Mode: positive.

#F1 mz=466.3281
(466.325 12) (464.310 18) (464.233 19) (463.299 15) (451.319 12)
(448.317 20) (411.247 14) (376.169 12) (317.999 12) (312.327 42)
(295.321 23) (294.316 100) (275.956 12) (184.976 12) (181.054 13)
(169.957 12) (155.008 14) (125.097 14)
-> Ion formula C23H49NO6P+; adduct and structure open. Elutes at 447 s.

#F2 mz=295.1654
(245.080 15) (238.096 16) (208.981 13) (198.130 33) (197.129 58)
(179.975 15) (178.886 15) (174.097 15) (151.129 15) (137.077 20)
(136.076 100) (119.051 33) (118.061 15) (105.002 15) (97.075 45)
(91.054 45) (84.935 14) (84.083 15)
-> Tentative composition C15H23N2O4+. Much of the strong signal is not assigned to this ion. Elutes at 180 s.

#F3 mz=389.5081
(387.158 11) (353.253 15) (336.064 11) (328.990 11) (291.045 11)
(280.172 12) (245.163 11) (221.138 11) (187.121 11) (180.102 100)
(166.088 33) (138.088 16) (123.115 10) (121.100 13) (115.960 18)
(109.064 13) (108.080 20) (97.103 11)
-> Small ions: 108.080 C7H10N+. Elutes at 239 s.

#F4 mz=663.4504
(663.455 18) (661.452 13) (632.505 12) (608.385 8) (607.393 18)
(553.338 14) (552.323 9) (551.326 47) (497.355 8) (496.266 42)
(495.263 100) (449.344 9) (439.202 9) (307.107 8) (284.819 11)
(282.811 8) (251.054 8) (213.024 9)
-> Ion formula C42H64O4P+; adduct and structure open. A better scan would help confirm this. Elutes at 587 s.

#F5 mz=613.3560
(509.259 8) (467.799 7) (464.139 8) (451.163 7) (443.401 7)
(441.206 9) (417.106 8) (409.008 7) (405.046 7) (303.170 9) [C17H23N2O3+]
(288.159 7) [C17H22NO3+] (268.118 7) [C13H18NO5+] (195.121 8) (181.106 13) (180.102 100) [C10H14NO2+]
(140.067 7) (133.106 8) (126.092 13) [C7H12NO+]
-> Tentative composition C33H49N4O7+. A better scan would help confirm this. Elutes at 292 s.

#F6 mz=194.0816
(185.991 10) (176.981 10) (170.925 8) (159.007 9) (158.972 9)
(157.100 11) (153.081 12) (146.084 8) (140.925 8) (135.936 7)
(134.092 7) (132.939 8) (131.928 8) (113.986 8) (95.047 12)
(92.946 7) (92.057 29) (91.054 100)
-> Small ions: 91.054 C7H7+. Commonly read as 91.054 (benzyl or tropylium), though other structures fit. Elutes at 186 s.

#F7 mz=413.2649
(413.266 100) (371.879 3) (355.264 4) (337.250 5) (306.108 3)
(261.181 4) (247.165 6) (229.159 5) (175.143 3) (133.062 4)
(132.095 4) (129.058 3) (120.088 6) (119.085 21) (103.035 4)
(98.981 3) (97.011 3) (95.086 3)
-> Tentative composition C24H38NaO4+. A better scan would help confirm this. Elutes at 378 s.

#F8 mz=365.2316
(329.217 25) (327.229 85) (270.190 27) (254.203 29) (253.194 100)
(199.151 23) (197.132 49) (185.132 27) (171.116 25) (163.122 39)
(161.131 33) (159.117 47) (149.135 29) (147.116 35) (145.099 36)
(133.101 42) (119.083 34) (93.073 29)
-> Ion C21H33O5+, likely [M+H]+ of C21H32O5; structure open. Much of the strong signal is not assigned to this ion. Elutes at 275 s.

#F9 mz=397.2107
(351.356 3) (330.977 5) (274.134 6) (273.132 16) (272.127 100) [C16H18NO3+]
(271.118 5) (244.069 3) (213.115 4) (212.109 10) (199.145 5) [C10H19N2O2+]
(198.093 3) (143.083 4) (127.093 3) (126.089 7) (117.966 3)
(115.961 13) (95.084 3) (83.085 4)
-> Tentative composition C23H29N2O4+. Elutes at 299 s.

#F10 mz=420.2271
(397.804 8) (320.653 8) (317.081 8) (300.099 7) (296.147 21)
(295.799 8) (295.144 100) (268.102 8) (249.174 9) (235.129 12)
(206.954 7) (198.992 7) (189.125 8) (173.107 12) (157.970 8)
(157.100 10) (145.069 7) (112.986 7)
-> Small ions: 173.107 C11H13N2+. Elutes at 263 s.

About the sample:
Organism or sample type: Rattus norvegicus
MS platform: maXis
Study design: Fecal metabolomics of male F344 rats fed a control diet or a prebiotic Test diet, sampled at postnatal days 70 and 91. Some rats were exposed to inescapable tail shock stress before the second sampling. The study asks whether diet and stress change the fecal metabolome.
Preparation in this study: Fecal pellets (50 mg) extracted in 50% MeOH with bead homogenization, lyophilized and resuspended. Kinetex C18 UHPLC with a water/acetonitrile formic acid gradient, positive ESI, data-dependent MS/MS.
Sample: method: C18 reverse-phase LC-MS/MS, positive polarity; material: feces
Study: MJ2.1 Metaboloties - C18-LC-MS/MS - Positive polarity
